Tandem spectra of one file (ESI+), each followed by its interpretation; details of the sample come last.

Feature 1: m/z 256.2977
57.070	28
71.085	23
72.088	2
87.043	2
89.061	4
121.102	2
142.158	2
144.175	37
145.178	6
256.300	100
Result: Tentative composition C17H38N+. Confidence 0.80. tR 747 s.
Annotated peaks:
m/z 256.300 C17H38N+ (precursor)
m/z 144.175 C9H22N+
m/z 71.085 C5H11+
m/z 57.070 C4H9+

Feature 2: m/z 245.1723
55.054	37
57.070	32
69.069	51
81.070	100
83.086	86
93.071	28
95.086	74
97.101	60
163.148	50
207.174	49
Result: Tentative composition C13H25O4+. Confidence 0.84. tR 458 s.
Structure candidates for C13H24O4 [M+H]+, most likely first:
Brassylic acid, O=C(O)CCCCCCCCCCCC(=O)O: 0.38
something else: 0.62
Annotated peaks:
m/z 163.148 C12H19+ (loss of CH6O4)
m/z 97.101 C7H13+
m/z 95.086 C7H11+
m/z 83.086 C6H11+
m/z 81.070 C6H9+
m/z 69.069 C5H9+
m/z 57.070 C4H9+
m/z 55.054 C4H7+

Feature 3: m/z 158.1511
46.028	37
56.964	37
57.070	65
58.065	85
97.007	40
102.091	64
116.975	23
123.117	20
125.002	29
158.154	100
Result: Tentative composition C9H20NO+. A better scan would help confirm this. Confidence 0.63. tR 446 s.
Annotated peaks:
m/z 158.154 C9H20NO+ (precursor)
m/z 123.117 C9H15+ (loss of H2O + NH3)
m/z 102.091 C5H12NO+ (loss of C4H8)
m/z 58.065 C3H8N+
m/z 57.070 C4H9+
m/z 46.028 CH4NO+

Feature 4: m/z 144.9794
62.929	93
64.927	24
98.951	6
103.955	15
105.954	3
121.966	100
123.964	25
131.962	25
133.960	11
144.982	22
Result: Reads as inorganic or metal-containing ion. Confidence 0.80. tR 937 s.

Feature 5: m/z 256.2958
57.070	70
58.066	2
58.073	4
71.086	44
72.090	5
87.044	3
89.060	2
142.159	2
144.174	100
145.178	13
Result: Tentative composition C17H38N+. Confidence 0.80. tR 927 s.
Annotated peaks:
m/z 144.174 C9H22N+
m/z 71.086 C5H11+
m/z 57.070 C4H9+

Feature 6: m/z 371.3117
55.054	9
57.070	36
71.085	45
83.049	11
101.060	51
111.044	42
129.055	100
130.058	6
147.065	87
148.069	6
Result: [M+H]+ of C22H42O4, probably Di(2-ethylhexyl) adipate, CCCCC(CC)COC(=O)CCCCC(=O)OCC(CC)CCCC. Class: Fatty Acyls. Confidence 0.88. tR 662 s.
Structure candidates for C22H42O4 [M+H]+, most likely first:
Di(2-ethylhexyl) adipate, CCCCC(CC)COC(=O)CCCCC(=O)OCC(CC)CCCC: 0.88
something else: 0.12
Annotated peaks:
m/z 147.065 C6H11O4+
m/z 129.055 C6H9O3+
m/z 111.044 C6H7O2+
m/z 101.060 C5H9O2+
m/z 83.049 C5H7O+
m/z 71.085 C5H11+
m/z 57.070 C4H9+ from *CCCC
m/z 55.054 C4H7+

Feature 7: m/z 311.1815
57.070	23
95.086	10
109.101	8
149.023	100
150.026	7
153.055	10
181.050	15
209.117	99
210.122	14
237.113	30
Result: Likely formula C17H26O5 ([M+H]+, ion C17H27O5+). A better scan would help confirm this. Confidence 0.84. tR 483 s.
Annotated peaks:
m/z 237.113 C13H17O4+ (loss of C4H10O)
m/z 209.117 C12H17O3+
m/z 181.050 C9H9O4+
m/z 153.055 C8H9O3+
m/z 149.023 C8H5O3+
m/z 109.101 C8H13+
m/z 95.086 C7H11+
m/z 57.070 C4H9+

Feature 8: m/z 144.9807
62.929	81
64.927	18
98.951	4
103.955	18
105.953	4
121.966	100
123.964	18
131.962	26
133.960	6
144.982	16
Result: Reads as inorganic or metal-containing ion. Confidence 0.80. tR 854 s.

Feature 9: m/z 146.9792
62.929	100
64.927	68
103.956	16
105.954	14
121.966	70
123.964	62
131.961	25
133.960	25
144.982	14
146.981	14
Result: Reads as inorganic or metal-containing ion. Confidence 0.80. tR 765 s.

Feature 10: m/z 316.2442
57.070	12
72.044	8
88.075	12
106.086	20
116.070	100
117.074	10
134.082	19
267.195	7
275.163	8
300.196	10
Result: The ion is C17H34NO4+. Class: Fatty Acyls. A better scan would help confirm this. Confidence 0.98. tR 538 s.
Annotated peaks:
m/z 267.195 C16H27O3+ (loss of CH7NO)
m/z 134.082 C5H12NO3+
m/z 116.070 C5H10NO2+
m/z 106.086 C4H12NO2+
m/z 88.075 C4H10NO+
m/z 72.044 C3H6NO+
m/z 57.070 C4H9+

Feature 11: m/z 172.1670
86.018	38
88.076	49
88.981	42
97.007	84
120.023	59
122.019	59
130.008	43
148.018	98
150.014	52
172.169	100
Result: Likely formula C10H21NO ([M+H]+, ion C10H22NO+). Some main peaks are unassigned, so the spectrum may be mixed. tR 472 s.

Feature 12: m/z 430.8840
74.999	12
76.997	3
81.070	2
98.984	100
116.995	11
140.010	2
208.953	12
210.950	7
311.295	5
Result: Reads as inorganic or metal-containing ion. Confidence 0.80. tR 542 s.

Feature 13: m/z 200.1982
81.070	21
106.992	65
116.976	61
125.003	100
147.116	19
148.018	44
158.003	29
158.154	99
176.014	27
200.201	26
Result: Tentative composition C12H26NO+. Some main peaks are unassigned, so the spectrum may be mixed. tR 518 s.

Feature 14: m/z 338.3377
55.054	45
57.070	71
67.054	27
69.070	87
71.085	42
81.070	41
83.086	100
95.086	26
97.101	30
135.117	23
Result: A weak lead: FA 22:1 amide, C22H43NO, [M+H]+. Confidence 0.51. tR 629 s.
Annotated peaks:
m/z 135.117 C10H15+
m/z 97.101 C7H13+
m/z 95.086 C7H11+
m/z 83.086 C6H11+
m/z 81.070 C6H9+
m/z 71.085 C5H11+
m/z 69.070 C5H9+
m/z 67.054 C5H7+
m/z 57.070 C4H9+
m/z 55.054 C4H7+

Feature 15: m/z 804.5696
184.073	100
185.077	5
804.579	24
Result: Tentative composition C43H83NO10P+. Confidence 0.63. tR 610 s.
Annotated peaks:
m/z 804.579 C43H83NO10P+ (precursor)
m/z 184.073 C5H15NO4P+

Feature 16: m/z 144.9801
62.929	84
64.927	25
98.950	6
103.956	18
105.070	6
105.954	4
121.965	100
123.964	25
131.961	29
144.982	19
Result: Reads as inorganic or metal-containing ion. Confidence 0.80. tR 707 s.

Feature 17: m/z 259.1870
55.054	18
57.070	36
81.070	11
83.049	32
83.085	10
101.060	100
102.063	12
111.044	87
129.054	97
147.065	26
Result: Likely formula C14H26O4 ([M+H]+, ion C14H27O4+). Class: Fatty Acyls. Confidence 0.99. tR 556 s.
Structure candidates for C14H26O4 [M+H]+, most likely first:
Diisobutyl adipate, CC(C)COC(=O)CCCCC(=O)OCC(C)C: 0.19
dibutyladipate, CCCCOC(=O)CCCCC(=O)OCCCC: 0.16
something else: 0.65
Annotated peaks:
m/z 147.065 C6H11O4+
m/z 129.054 C6H9O3+
m/z 111.044 C6H7O2+
m/z 101.060 C5H9O2+
m/z 83.049 C5H7O+
m/z 81.070 C6H9+
m/z 57.070 C4H9+
m/z 55.054 C4H7+

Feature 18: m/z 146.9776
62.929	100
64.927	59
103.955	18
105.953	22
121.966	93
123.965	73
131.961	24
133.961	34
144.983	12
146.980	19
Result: Reads as inorganic or metal-containing ion. Confidence 0.80. tR 878 s.

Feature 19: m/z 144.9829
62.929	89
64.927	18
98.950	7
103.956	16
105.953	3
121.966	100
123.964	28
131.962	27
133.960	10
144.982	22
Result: Reads as inorganic or metal-containing ion. Confidence 0.80. tR 905 s.

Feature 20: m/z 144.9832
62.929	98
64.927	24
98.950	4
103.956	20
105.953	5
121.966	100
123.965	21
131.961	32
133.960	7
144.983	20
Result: Reads as inorganic or metal-containing ion. Confidence 0.80. tR 815 s.

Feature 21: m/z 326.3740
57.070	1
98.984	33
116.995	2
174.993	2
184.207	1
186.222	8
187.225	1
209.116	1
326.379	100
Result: Tentative composition C22H48N+. A better scan would help confirm this. tR 525 s.

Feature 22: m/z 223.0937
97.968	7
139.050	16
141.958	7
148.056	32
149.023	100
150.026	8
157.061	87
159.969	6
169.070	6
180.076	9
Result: Tentatively Diethyl phthalate, CCOC(=O)c1ccccc1C(=O)OCC (C12H14O4, [M+H]+). Some main peaks are unassigned, so the spectrum may be mixed. tR 474 s.

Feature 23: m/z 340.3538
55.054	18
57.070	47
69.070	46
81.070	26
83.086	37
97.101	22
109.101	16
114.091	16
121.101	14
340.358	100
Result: Tentative composition C22H46NO+. Confidence 0.69. tR 678 s.
Structure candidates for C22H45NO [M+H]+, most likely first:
Docosanamide, CCCCCCCCCCCCCCCCCCCCCC(N)=O: 0.15
something else: 0.85
Annotated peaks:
m/z 340.358 C22H46NO+ (precursor)
m/z 121.101 C9H13+
m/z 114.091 C6H12NO+
m/z 109.101 C8H13+
m/z 97.101 C7H13+
m/z 83.086 C6H11+
m/z 81.070 C6H9+
m/z 69.070 C5H9+
m/z 57.070 C4H9+
m/z 55.054 C4H7+

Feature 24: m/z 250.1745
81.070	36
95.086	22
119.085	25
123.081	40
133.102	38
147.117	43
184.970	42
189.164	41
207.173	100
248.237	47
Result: The ion is C13H25NNaO2+. Another ion of the same compound would help confirm this. tR 454 s.

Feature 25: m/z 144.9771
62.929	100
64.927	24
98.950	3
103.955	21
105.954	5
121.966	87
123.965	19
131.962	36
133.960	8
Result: Reads as inorganic or metal-containing ion. Confidence 0.80. tR 773 s.

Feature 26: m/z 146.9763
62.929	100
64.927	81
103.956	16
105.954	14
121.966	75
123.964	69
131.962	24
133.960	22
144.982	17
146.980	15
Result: Reads as inorganic or metal-containing ion. Confidence 0.80. tR 763 s.

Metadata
Sample origin: Taonia atomaria
Acquired on: LCMS q-TOF
Sample metadata: extract: methanol surface dip (5 s); material: thallus surface
Dataset: Taonia atomaria intrathallE project LCMS pos
Repository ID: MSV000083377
